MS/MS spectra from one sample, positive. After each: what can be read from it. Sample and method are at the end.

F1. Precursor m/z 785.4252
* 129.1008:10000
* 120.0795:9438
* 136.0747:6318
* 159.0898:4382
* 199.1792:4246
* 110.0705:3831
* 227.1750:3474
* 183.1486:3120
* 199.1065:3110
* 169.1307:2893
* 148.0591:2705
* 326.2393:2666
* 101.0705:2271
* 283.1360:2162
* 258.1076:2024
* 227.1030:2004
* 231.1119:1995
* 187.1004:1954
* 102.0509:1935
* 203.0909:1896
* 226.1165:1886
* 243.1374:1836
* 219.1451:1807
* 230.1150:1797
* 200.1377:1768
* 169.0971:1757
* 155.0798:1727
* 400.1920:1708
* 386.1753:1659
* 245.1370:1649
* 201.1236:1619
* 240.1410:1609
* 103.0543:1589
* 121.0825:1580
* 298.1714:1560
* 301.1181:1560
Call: Fragments with one fitting formula: 103.0543 C8H7+, 101.0705 C4H9N2O+. Retention 5.9 min.

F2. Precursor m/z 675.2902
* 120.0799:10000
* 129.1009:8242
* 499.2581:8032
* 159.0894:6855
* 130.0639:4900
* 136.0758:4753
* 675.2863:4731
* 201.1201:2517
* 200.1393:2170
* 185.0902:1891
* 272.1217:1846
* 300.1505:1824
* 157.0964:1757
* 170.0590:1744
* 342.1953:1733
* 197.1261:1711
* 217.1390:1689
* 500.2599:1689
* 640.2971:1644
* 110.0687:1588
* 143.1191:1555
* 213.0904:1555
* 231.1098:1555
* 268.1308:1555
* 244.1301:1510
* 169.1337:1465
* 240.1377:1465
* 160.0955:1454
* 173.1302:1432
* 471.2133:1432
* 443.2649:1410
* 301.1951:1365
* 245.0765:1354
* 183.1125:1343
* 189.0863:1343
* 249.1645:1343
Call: Neutral losses: C6H8O6 to 499.2581. Fragments with one fitting formula: 169.1337 C9H17N2O+, 136.0758 C8H10NO+. Commonly read as 136.0758 (tyrosine immonium), though other structures fit. Retention 5.9 min.

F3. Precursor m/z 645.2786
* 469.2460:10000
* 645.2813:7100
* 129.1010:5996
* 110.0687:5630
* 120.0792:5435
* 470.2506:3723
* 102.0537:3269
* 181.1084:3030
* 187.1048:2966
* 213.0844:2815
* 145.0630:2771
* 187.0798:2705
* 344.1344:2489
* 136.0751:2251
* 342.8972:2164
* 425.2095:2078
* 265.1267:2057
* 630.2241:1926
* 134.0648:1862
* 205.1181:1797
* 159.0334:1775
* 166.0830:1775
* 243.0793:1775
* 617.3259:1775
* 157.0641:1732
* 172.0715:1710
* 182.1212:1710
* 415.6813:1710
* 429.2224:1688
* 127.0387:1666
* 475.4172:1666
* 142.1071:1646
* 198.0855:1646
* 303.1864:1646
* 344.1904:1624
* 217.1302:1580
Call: Neutral losses: C6H8O6 to 469.2460. Fragments with one fitting formula: 102.0537 C4H8NO2+. Retention 6.0 min.

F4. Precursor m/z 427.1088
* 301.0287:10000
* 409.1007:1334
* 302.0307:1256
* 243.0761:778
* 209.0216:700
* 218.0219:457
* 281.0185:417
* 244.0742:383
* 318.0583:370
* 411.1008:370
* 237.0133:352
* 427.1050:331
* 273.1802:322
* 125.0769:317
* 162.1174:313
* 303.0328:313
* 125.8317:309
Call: Tentative formulas, best first: C17H23N4O5S2+ (79% of fragment height). Retention 6.0 min.

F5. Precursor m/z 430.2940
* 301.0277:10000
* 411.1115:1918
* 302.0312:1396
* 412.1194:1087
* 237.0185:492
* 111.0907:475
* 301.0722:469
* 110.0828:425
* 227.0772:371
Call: The ion is C26H40NO4+. This scan alone may not settle the call. Much of the strong signal is not assigned to this ion. Retention 6.2 min.

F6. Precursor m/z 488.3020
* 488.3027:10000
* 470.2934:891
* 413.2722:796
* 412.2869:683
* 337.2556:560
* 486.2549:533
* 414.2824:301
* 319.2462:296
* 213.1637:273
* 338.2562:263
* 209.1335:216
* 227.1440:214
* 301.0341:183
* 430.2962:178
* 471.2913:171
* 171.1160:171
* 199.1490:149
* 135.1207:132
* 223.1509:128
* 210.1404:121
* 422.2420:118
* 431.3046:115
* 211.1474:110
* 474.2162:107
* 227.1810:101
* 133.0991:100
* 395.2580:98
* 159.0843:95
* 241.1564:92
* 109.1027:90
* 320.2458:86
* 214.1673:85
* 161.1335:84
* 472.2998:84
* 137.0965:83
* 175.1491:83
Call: Tentative formulas, best first: C25H46NO6S+ (82% of fragment height). Top candidate: [M+H]+ of C25H45NO6S. Under C25H46NO6S+: fragments: 470.2934 C25H44NO5S+, 430.2962 C23H44NO4S+, 414.2824 C22H40NO6+, 413.2722 C23H41O4S+, 412.2869 C23H42NO3S+, 395.2580 C23H39O3S+, 241.1564 C17H21O+, 227.1810 C14H27S+, 227.1440 C13H23OS+, 213.1637 C16H21+, 211.1474 C16H19+, 209.1335 C13H21S+, 199.1490 C12H23S+, 175.1491 C10H23S+, 171.1160 C13H15+, 161.1335 C9H21S+, 159.0843 C8H15OS+, 137.0965 C9H13O+, 133.0991 C10H13+. Neutral losses: H2O to 470.2934, C2H5NO2 to 413.2722. Retention 6.3 min.

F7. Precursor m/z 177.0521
* 149.0213:10000 <C8H5O3+ (C2H4 lost)>
* 121.0265:2864 <C7H5O2+ (C3H4O lost)>
* 150.0255:1475
* 83.0219:338
* 151.0258:329
Call: Tentative composition C10H9O3+. This scan alone may not settle the call. Estimated probability 0.71. Retention 6.7 min.
Possible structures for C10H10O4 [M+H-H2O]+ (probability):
  Monoethyl phthalate, CCOC(=O)c1ccccc1C(=O)O, p=0.22
  none of these, p=0.78

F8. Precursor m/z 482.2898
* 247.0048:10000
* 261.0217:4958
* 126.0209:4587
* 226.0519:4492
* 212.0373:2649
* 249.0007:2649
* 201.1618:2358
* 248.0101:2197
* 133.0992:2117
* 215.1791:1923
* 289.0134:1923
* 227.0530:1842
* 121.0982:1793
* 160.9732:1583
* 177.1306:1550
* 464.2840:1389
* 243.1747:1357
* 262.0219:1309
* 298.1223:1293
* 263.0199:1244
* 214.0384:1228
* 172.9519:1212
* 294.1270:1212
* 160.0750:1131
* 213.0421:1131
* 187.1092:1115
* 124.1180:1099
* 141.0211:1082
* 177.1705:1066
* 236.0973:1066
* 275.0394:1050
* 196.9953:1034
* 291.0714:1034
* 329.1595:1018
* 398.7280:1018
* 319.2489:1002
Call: Tentative formulas, best first: C26H44NO5S+ (87% of fragment height). Retention 6.8 min.

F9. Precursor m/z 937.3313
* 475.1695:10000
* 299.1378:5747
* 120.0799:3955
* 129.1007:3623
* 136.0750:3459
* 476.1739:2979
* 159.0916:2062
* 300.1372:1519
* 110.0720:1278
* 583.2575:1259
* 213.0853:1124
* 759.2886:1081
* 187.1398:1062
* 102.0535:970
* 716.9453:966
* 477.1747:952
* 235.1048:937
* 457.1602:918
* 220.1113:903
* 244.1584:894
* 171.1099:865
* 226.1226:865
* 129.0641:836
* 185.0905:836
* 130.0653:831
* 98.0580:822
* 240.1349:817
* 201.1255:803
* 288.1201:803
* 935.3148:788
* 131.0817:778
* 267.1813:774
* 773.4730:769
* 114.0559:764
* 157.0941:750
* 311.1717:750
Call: Fragments with one fitting formula: 130.0653 C9H8N+, 102.0535 C4H8NO2+. Retention 6.9 min.

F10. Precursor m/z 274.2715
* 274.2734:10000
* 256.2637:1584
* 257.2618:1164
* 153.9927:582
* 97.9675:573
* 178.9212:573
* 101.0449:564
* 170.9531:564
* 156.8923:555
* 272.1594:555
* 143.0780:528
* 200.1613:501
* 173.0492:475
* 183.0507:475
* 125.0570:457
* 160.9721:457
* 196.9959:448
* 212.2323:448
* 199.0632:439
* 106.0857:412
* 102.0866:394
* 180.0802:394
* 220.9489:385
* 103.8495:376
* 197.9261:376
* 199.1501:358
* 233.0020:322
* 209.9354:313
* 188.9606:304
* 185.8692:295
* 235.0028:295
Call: Tentative composition C16H36NO2+. This scan alone may not settle the call. Retention 6.9 min.

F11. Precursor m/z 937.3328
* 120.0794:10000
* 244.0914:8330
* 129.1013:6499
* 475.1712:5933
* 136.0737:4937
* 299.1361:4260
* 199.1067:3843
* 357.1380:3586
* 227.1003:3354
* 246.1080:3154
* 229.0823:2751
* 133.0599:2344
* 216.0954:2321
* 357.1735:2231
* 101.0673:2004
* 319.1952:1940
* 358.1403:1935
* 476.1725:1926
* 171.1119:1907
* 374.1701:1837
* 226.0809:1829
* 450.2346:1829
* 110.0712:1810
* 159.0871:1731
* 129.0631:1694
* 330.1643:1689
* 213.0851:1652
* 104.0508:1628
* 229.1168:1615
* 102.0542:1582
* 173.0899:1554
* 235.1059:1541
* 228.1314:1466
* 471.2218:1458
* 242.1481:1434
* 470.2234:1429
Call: Fragments with one fitting formula: 102.0542 C4H8NO2+. Retention 7.0 min.

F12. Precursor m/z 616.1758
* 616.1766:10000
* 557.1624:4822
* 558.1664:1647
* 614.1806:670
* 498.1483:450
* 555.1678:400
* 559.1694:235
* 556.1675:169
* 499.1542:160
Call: Tentative formulas, best first: C28H30N3O13+ (77% of fragment height). Retention 7.3 min.

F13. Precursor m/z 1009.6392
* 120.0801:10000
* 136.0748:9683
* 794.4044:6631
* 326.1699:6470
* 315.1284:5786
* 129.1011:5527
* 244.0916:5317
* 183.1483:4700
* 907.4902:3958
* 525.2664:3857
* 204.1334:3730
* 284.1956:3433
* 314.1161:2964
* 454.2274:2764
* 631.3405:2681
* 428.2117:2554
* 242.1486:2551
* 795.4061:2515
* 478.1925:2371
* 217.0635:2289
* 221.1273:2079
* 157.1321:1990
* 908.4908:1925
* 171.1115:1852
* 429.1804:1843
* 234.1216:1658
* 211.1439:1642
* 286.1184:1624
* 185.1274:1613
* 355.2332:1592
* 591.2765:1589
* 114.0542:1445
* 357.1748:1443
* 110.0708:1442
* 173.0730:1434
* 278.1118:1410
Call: Fragments with one fitting formula: 114.0542 C5H8NO2+. Retention 7.4 min.

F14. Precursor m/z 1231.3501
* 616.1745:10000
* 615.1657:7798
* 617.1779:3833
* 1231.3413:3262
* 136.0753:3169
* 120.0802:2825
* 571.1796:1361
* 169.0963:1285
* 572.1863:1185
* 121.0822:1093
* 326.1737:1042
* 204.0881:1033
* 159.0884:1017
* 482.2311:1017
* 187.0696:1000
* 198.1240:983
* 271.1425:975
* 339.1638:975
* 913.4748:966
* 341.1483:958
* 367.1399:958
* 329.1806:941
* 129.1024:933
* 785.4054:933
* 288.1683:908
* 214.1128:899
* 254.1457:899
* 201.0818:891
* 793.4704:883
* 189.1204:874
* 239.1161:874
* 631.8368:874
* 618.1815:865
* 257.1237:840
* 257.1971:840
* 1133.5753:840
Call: No confident match or formula. Retention 7.4 min.

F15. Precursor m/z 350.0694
* 158.9752:10000 <C7H5Cl2+>
* 160.9725:6089
* 129.0691:2939 <C10H9+>
* 161.9731:1236
* 277.0339:1121
* 135.9292:1007
* 195.1171:904 <C15H15+>
* 162.0235:858
* 176.9990:858
* 269.9643:801
* 275.0399:778
* 287.1939:755
* 329.0773:755
* 124.9857:721
* 337.9458:721
* 159.9790:709
* 197.0042:675
* 190.0578:663
* 285.1762:663
* 240.0638:652
* 253.1706:652
* 269.0201:652
* 200.1499:641
* 266.0581:641
* 206.9334:629
* 190.0167:618 <C8H10Cl2N+>
* 238.8948:618
* 333.8545:606
* 145.1061:595
* 273.0125:595
* 332.8093:595
* 257.2576:583
* 335.0214:561
* 207.9784:538
* 93.9543:526
* 136.9276:526
Call: Tentative composition C18H18Cl2NO2+. Estimated probability 0.54. Retention 7.5 min.

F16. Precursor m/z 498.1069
* 158.9749:10000 <C7H5Cl2+>
* 275.0378:4451 <C16H13Cl2+>
* 160.9724:4304
* 277.0355:2219 <C12H15Cl2O3+>
* 129.0688:1882 <C10H9+>
* 141.0170:1676 <C6H5O4+>
* 224.0737:1159 <C7H14NO7+>
* 159.9795:1051
* 206.0658:779 <C7H12NO6+>
* 162.9678:712
* 161.9766:647
* 278.0372:611
* 159.0275:553 <C6H7O5+>
* 276.0417:517
* 128.0618:384
Call: Tentative composition C23H26Cl2NO7+. Estimated probability 0.59. Retention 7.5 min.
Possible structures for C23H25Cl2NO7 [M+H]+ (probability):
  CN(OC1OC(C(=O)O)C(O)C(O)C1O)C1CCC(c2ccc(Cl)c(Cl)c2)c2ccccc21, p=0.09
  CON(C1CCC(c2ccc(Cl)c(Cl)c2)c2ccccc21)C1OC(C(=O)O)C(O)C(O)C1O (in silico), p=0.07
  none of these, p=0.84

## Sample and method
Organism: Homo sapiens
Instrument: maXis
Method: aqueous extract, maXis
Material: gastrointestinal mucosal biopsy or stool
Study: Human dataset
